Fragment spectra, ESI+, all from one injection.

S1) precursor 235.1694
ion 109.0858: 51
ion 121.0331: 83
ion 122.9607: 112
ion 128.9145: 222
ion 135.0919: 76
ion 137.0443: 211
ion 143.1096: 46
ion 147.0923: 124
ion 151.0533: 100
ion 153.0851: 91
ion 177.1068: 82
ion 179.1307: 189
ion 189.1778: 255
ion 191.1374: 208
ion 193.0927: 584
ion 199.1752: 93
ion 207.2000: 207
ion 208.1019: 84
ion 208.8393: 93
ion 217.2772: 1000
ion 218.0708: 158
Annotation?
Formula: undetermined. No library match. It comes off at 2.3 min.

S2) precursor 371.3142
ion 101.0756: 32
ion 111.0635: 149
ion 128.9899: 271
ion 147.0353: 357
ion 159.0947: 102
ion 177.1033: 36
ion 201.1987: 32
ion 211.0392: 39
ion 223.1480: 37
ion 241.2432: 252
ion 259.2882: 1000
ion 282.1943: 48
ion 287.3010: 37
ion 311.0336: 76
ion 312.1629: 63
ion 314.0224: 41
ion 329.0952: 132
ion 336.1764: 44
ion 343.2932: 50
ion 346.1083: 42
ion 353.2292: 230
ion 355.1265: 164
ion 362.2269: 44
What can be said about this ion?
Best ion formula, uncertain: C22H43O4+. This scan alone may not settle the call. Much of the strong signal is not assigned to this ion. It comes off at 2.5 min.

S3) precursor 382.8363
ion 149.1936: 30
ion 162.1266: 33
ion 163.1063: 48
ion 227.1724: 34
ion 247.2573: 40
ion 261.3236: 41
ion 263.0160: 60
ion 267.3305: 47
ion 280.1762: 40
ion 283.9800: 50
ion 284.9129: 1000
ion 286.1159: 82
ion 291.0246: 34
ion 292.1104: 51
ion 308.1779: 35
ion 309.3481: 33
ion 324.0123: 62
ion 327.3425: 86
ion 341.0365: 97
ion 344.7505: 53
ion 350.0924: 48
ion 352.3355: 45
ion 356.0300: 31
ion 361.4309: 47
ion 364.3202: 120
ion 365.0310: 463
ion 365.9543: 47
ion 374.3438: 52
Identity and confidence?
Reads as inorganic or metal-containing ion. This scan alone may not settle the call. (p = 0.78). It comes off at 2.6 min.

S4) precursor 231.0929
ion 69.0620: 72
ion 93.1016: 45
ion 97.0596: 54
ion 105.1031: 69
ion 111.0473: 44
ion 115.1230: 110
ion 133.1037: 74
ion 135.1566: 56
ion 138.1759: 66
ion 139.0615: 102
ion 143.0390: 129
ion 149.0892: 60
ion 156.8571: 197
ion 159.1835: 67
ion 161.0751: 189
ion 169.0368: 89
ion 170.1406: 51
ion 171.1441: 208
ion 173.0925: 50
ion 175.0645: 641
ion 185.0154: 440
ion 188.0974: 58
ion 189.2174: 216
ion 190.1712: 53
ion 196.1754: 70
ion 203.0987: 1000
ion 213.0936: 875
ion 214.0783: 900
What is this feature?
Neutral losses: CO to 203.0987. Low-mass fragments fit 139.0615 C5H7N4O+, 115.1230 C6H15N2+. Formula: undetermined. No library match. It comes off at 5.1 min.

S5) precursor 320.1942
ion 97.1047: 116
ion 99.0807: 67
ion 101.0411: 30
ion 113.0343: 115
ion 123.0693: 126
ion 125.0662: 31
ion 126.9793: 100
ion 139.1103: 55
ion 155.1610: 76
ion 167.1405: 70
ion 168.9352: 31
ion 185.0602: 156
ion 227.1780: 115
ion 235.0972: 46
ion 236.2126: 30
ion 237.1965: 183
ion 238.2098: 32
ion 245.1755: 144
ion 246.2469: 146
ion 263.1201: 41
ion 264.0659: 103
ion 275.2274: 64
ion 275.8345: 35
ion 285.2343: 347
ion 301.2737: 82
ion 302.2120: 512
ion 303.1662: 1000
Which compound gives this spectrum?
Low-mass fragments fit 113.0343 C4H5N2O2+, 99.0807 C6H11O+. Formula: undetermined. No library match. It comes off at 5.2 min.

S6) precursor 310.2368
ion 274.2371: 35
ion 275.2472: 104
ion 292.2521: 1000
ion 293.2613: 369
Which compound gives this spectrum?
Ion formula C18H32NO3+; adduct and structure open. This scan alone may not settle the call. Much of the strong signal is not assigned to this ion. It comes off at 8.7 min.

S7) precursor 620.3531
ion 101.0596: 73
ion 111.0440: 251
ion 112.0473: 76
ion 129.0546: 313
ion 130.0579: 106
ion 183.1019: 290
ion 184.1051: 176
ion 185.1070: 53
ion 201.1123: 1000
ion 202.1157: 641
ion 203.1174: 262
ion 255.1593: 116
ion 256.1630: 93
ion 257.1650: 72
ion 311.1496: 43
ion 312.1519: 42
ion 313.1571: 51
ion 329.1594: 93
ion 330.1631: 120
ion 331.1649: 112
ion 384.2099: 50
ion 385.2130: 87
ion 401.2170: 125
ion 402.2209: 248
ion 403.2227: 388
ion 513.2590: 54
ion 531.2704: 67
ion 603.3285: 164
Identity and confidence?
Neutral losses: NH3 to 603.3285. Low-mass fragments fit 129.0546 C6H9O3+, 111.0440 C6H7O2+, 101.0596 C5H9O2+. Formula: undetermined. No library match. It comes off at 9.3 min.

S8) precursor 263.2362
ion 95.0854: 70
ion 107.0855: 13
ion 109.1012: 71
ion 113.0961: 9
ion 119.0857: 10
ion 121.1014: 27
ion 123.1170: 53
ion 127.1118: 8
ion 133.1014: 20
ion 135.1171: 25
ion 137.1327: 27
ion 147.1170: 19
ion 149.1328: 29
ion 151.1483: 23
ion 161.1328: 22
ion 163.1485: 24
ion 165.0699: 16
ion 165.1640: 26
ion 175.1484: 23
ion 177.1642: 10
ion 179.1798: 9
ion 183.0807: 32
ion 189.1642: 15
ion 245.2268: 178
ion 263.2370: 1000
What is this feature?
Probably FA 18:2, C18H32O2, as [M+H-H2O]+. (p = 0.71). It comes off at 12.6 min.
Peak assignments: 263.2370 = C18H31O+ (precursor); 245.2268 = C18H29+ (loss of H2O); 189.1642 = C14H21+ (loss of C4H10O); 179.1798 = C13H23+ (loss of C5H8O); 177.1642 = C13H21+ (loss of C5H10O); 175.1484 = C13H19+ (loss of C5H12O); 165.1640 = C12H21+ (loss of C6H10O); 163.1485 = C12H19+ (loss of C6H12O); 161.1328 = C12H17+ (loss of C6H14O); 151.1483 = C11H19+ (loss of C7H12O); 149.1328 = C11H17+ (loss of C7H14O); 147.1170 = C11H15+ (loss of C7H16O); 137.1327 = C10H17+ (loss of C8H14O); 135.1171 = C10H15+ (loss of C8H16O); 133.1014 = C10H13+ (loss of C8H18O); 127.1118 = C8H15O+ (loss of C10H16); 123.1170 = C9H15+ (loss of C9H16O); 121.1014 = C9H13+ (loss of C9H18O); 119.0857 = C9H11+ (loss of C9H20O); 113.0961 = C7H13O+ (loss of C11H18); 109.1012 = C8H13+ (loss of C10H18O); 107.0855 = C8H11+ (loss of C10H20O); 95.0854 = C7H11+ (loss of C11H20O)

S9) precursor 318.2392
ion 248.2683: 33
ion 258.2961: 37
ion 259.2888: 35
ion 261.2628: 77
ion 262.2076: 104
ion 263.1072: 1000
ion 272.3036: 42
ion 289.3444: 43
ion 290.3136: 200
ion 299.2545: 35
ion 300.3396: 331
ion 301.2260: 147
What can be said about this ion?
Ion formula C18H33NNaO2+; adduct and structure open. Another ion of the same compound would help confirm this. Much of the strong signal is not assigned to this ion. It comes off at 12.9 min.

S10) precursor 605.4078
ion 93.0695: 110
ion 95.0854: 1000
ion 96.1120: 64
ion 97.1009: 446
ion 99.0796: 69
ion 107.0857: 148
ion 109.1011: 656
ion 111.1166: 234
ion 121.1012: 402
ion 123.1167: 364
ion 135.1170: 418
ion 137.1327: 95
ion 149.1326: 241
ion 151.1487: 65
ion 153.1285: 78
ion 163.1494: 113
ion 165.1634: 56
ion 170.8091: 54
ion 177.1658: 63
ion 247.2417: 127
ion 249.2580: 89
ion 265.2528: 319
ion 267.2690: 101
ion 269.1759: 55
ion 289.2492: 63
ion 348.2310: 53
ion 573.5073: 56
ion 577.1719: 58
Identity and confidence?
Low-mass fragments fit 165.1634 C12H21+, 151.1487 C11H19+, 149.1326 C11H17+, 137.1327 C10H17+, 135.1170 C10H15+, 123.1167 C9H15+, 121.1012 C9H13+, 111.1166 C8H15+, 109.1011 C8H13+, 107.0857 C8H11+, 97.1009 C7H13+, 95.0854 C7H11+, 93.0695 C7H9+. Candidate ion formulas, none certain: C41H53N2O2+, score 0.13. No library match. It comes off at 13.3 min.

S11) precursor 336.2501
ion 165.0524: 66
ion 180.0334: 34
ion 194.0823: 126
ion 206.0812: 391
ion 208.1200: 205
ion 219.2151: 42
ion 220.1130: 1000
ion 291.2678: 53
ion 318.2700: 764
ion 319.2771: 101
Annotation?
Best ion formula, uncertain: C18H35NNaO3+. Another ion of the same compound would help confirm this. Much of the strong signal is not assigned to this ion. It comes off at 13.5 min.

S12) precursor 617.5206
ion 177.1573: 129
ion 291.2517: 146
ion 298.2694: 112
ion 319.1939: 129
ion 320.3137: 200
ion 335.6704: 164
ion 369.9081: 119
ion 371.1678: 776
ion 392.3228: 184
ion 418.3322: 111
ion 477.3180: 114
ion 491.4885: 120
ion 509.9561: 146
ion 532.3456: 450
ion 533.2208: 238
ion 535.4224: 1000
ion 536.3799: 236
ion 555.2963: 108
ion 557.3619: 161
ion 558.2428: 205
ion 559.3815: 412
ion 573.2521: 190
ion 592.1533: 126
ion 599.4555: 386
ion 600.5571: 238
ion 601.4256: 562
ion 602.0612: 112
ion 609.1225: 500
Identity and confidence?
Best ion formula, uncertain: C36H70N2NaO4+. Another ion of the same compound would help confirm this. Much of the strong signal is not assigned to this ion. It comes off at 14.7 min.

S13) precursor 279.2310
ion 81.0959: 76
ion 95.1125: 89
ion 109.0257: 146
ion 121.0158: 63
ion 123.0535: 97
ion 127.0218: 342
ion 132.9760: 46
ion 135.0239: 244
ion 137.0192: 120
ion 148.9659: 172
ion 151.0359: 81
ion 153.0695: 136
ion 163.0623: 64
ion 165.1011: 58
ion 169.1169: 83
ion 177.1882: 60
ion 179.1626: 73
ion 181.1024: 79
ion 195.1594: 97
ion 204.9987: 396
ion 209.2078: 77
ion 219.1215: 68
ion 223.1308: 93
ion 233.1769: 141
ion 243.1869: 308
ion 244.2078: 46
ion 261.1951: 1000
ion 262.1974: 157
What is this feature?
Best ion formula, uncertain: C18H31O2+. Much of the strong signal is not assigned to this ion. It comes off at 15.0 min.

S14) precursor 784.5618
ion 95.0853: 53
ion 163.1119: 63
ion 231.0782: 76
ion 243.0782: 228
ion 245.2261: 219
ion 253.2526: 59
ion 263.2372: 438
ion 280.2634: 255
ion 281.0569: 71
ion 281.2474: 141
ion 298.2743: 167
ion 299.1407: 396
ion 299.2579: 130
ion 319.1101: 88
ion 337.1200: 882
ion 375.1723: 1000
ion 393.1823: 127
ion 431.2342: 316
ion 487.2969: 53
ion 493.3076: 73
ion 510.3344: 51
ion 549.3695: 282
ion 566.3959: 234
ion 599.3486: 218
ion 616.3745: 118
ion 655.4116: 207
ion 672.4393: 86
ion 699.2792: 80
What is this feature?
Low-mass fragments fit 163.1119 C11H15O+, 95.0853 C7H11+. Formula: undetermined. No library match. It comes off at 15.9 min.

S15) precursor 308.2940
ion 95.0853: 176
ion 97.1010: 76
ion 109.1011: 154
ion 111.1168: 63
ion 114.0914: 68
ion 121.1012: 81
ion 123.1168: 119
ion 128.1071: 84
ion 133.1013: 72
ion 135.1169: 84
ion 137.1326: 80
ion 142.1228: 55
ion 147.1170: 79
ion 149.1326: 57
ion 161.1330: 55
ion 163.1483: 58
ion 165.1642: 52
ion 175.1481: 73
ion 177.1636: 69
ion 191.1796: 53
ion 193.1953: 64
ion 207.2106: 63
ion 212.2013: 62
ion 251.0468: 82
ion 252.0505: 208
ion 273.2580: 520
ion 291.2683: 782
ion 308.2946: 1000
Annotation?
Probably FA 20:2 amide, C20H37NO, as [M+H]+. (p = 0.88). It comes off at 17.2 min.
Peak assignments: 308.2946 = C20H38NO+ (precursor); 291.2683 = C20H35O+ (loss of NH3); 273.2580 = C20H33+ (loss of H2O + NH3); 212.2013 = C13H26NO+ (loss of C7H12); 207.2106 = C15H27+ (loss of C5H11NO); 193.1953 = C14H25+ (loss of C6H13NO); 191.1796 = C14H23+ (loss of C6H15NO); 177.1636 = C13H21+ (loss of C7H17NO); 165.1642 = C12H21+ (loss of C8H17NO); 163.1483 = C12H19+ (loss of C8H19NO); 161.1330 = C12H17+ (loss of C8H21NO); 149.1326 = C11H17+ (loss of C9H21NO); 147.1170 = C11H15+ (loss of C9H23NO); 142.1228 = C8H16NO+ (loss of C12H22); 137.1326 = C10H17+ (loss of C10H21NO); 135.1169 = C10H15+ (loss of C10H23NO); 133.1013 = C10H13+ (loss of C10H25NO); 128.1071 = C7H14NO+ (loss of C13H24); 123.1168 = C9H15+ (loss of C11H23NO); 121.1012 = C9H13+ (loss of C11H25NO); 114.0914 = C6H12NO+ (loss of C14H26); 111.1168 = C8H15+ (loss of C12H23NO); 109.1011 = C8H13+ (loss of C12H25NO); 97.1010 = C7H13+; 95.0853 = C7H11+

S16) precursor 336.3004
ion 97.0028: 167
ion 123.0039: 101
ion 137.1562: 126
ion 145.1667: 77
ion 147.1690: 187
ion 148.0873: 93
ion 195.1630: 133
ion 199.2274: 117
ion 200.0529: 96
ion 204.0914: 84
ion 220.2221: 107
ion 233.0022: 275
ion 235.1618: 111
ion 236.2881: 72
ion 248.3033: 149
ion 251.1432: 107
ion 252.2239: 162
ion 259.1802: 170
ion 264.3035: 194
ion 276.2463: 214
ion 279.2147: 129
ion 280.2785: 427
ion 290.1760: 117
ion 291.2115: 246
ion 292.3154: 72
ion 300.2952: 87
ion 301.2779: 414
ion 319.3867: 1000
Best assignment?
Formula: undetermined. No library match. It comes off at 18.2 min.

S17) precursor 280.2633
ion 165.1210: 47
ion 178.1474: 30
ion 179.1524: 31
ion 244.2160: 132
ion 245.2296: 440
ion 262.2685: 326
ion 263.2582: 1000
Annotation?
Best ion formula, uncertain: C18H34NO+. This scan alone may not settle the call. It comes off at 19.3 min.

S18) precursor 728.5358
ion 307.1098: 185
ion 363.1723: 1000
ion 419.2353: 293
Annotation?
Candidate ion formulas, none certain: C44H75NO5P+, score 0.34. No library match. It comes off at 19.5 min.

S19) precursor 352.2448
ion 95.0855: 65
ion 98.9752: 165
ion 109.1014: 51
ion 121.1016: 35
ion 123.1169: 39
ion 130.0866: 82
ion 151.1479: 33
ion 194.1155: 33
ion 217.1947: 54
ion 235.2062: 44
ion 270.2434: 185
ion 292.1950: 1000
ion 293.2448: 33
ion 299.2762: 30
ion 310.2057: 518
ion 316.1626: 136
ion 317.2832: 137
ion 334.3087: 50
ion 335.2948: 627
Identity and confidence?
Low-mass fragments fit 130.0866 C6H12NO2+, 109.1014 C8H13+, 95.0855 C7H11+. Formula: undetermined. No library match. It comes off at 19.6 min.

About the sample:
Species: Homo sapiens
Mass spectrometer: LTQ Orbitrap Velos
Study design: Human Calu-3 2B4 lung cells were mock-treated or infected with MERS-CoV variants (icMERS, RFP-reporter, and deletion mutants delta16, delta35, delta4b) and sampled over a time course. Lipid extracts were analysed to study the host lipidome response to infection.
Material: Calu-3 2B4 cells
Treatment: MERS-CoV delta4b mutant infection
Time: 12 hours
Method: lipidomics, positive mode
Study: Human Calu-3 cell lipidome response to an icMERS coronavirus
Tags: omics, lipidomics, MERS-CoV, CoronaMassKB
